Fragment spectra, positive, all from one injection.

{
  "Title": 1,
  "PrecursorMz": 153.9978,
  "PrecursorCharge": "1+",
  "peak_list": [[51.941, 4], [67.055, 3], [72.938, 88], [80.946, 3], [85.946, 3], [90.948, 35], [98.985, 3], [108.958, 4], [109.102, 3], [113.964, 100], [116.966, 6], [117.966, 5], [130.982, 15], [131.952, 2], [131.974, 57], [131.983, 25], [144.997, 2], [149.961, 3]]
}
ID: Reads as inorganic or metal-containing ion. Estimated probability 0.80. Retention time: 275 s.

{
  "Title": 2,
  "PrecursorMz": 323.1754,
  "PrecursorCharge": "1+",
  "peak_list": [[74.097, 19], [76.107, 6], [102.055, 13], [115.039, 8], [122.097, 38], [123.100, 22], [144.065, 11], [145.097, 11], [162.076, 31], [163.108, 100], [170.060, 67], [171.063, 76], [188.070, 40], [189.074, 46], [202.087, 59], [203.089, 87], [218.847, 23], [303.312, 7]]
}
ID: Best ion formula, uncertain: C20H23N2O2+. A better scan would help confirm this. Much of the strong signal is not assigned to this ion. Retention time: 275 s.

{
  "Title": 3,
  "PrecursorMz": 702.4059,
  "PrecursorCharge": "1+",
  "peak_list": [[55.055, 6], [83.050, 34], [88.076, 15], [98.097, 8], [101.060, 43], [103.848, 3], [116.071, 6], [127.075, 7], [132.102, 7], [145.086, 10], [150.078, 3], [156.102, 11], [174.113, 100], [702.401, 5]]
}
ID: Likely Turimycin, COC1C(O)CC(=O)OC(C)CC=CC=CC(O)C(C)CC(CC=O)C1OC1OC(C)C(OC2CC(C)(O)C(O)C(C)O2)C(N(C)C)C1O (C35H59NO13, [M+H]+). Class: Organooxygen compounds. Estimated probability 0.78. Retention time: 276 s.
Possible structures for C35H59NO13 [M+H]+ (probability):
  Turimycin, COC1C(O)CC(=O)OC(C)CC=CC=CC(O)C(C)CC(CC=O)C1OC1OC(C)C(OC2CC(C)(O)C(O)C(C)O2)C(N(C)C)C1O 78%
  other 22%
Peak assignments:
  m/z 702.401 precursor
  m/z 174.113 C8H16NO3+
  m/z 156.102 C8H14NO2+
  m/z 145.086 C7H13O3+
  m/z 132.102 C6H14NO2+
  m/z 127.075 C7H11O2+
  m/z 116.071 C5H10NO2+
  m/z 101.060 C5H9O2+
  m/z 98.097 C6H12N+
  m/z 88.076 C4H10NO+
  m/z 83.050 C5H7O+
  m/z 55.055 C4H7+

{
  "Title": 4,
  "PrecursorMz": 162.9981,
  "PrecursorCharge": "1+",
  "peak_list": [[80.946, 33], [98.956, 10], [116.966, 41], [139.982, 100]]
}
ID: Reads as inorganic or metal-containing ion. Estimated probability 0.80. Retention time: 276 s.

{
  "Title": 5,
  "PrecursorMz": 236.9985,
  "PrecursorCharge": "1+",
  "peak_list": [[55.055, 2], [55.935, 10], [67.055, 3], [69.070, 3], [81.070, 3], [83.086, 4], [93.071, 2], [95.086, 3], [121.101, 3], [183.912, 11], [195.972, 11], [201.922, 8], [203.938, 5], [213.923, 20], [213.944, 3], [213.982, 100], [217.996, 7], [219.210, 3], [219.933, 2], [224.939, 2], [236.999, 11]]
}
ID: Reads as inorganic or metal-containing ion. Estimated probability 0.80. Retention time: 277 s.

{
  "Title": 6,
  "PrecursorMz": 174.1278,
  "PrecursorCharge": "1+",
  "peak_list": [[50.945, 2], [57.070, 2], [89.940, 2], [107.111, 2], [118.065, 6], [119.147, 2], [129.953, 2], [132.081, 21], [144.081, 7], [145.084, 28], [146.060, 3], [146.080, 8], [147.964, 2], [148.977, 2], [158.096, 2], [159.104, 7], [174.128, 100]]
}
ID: Likely 2,2,4-Trimethyl-1,2-dihydroquinoline, CC1=CC(C)(C)Nc2ccccc21 (C12H15N, [M+H]+). Class: Quinolines and derivatives. Estimated probability 0.87. Retention time: 278 s.
Possible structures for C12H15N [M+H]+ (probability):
  2,2,4-Trimethyl-1,2-dihydroquinoline, CC1=CC(C)(C)Nc2ccccc21 87%
  other 13%
Peak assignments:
  m/z 174.128 precursor
  m/z 159.104 C11H13N+•
  m/z 158.096 C11H12N+ loss of CH4
  m/z 144.081 C10H10N+ loss of C2H6
  m/z 132.081 C9H10N+ loss of C3H6
  m/z 118.065 C8H8N+ loss of C4H8
  m/z 57.070 C4H9+

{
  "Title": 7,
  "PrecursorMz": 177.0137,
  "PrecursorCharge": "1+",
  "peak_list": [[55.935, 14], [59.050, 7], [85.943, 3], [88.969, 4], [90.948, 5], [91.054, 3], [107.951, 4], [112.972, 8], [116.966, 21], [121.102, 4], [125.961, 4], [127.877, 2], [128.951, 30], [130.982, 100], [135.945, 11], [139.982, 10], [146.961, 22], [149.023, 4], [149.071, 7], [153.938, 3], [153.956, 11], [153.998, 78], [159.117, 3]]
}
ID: Reads as inorganic or metal-containing ion. Estimated probability 0.80. Retention time: 278 s.

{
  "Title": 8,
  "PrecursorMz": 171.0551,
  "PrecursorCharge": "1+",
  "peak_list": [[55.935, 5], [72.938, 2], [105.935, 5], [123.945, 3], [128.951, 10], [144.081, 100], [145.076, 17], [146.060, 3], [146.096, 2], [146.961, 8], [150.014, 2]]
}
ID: Best ion formula, uncertain: C10H7N2O+. May be an in-source fragment. Much of the strong signal is not assigned to this ion. Retention time: 278 s.

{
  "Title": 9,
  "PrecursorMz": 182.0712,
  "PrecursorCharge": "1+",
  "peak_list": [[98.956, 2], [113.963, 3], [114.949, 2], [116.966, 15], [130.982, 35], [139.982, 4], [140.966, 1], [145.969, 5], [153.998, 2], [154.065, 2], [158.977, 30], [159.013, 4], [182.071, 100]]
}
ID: Reads as inorganic or metal-containing ion. Estimated probability 0.80. Retention time: 278 s.

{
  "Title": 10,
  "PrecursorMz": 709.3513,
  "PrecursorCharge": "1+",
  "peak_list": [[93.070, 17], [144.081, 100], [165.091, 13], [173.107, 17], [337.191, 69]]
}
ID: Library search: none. Formula: undetermined. Small ions: 173.107 C11H13N2+, 144.081 C10H10N+, 93.070 C7H9+. Retention time: 279 s.

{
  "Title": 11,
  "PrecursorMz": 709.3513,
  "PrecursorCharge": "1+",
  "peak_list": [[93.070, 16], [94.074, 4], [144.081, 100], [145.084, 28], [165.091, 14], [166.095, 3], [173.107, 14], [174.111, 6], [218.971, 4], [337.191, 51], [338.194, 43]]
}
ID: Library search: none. Formula: undetermined. Small ions: 173.107 C11H13N2+, 165.091 C10H13O2+, 144.081 C10H10N+, 93.070 C7H9+. Retention time: 280 s.

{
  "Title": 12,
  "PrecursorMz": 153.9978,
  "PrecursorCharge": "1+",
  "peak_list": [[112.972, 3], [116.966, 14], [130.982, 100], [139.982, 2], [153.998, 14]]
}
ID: Reads as inorganic or metal-containing ion. Estimated probability 0.80. Retention time: 280 s.

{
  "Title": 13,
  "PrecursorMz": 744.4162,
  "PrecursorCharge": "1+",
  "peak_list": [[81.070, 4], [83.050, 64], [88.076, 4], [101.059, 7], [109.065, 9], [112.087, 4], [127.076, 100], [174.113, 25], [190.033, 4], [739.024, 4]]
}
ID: [M+H]+ of C37H61NO14; a weak lead is COC1C(OC(C)=O)CC(=O)OC(C)CC=CC=CC(O)C(C)CC(CC=O)C1OC1OC(C)C(OC2CC(C)(O)C(O)C(C)O2)C(N(C)C)C1O or something close to it. Class: Organooxygen compounds. Estimated probability 0.53. Retention time: 282 s.
Possible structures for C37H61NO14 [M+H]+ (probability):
  COC1C(OC(C)=O)CC(=O)OC(C)CC=CC=CC(O)C(C)CC(CC=O)C1OC1OC(C)C(OC2CC(C)(O)C(O)C(C)O2)C(N(C)C)C1O 12%
  Leucomycin A9, COC1C(O)CC(=O)OC(C)CC=CC=CC(O)C(C)CC(CC=O)C1OC1OC(C)C(OC2CC(C)(O)C(OC(C)=O)C(C)O2)C(N(C)C)C1O 4%
  other 84%
Peak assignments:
  m/z 174.113 C8H16NO3+
  m/z 127.076 C7H11O2+
  m/z 109.065 C7H9O+
  m/z 101.059 C5H9O2+
  m/z 88.076 C4H10NO+
  m/z 83.050 C5H7O+
  m/z 81.070 C6H9+

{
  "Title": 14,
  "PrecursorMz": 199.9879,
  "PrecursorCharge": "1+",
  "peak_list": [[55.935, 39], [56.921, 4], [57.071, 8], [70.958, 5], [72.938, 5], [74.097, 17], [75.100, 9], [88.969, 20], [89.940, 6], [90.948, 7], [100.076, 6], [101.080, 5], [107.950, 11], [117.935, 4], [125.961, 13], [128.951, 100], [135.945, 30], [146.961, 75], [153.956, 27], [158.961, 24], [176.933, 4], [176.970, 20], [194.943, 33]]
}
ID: Reads as inorganic or metal-containing ion. Estimated probability 0.80. Retention time: 282 s.

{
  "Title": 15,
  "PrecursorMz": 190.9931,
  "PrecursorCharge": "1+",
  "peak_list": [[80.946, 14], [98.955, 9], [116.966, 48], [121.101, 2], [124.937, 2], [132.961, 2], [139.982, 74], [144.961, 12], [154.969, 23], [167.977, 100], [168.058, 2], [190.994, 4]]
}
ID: Reads as inorganic or metal-containing ion. Estimated probability 0.80. Retention time: 282 s.

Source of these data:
Acquired on: Q Exactive HF
Preparation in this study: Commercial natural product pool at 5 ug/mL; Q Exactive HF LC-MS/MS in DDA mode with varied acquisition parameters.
Dose: 5 ug/mL
Method: DDA, isotope exclusion off
Material: commercial natural products pool
Dataset: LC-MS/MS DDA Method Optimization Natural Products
Tags: Natural compounds, Parameters, DDA
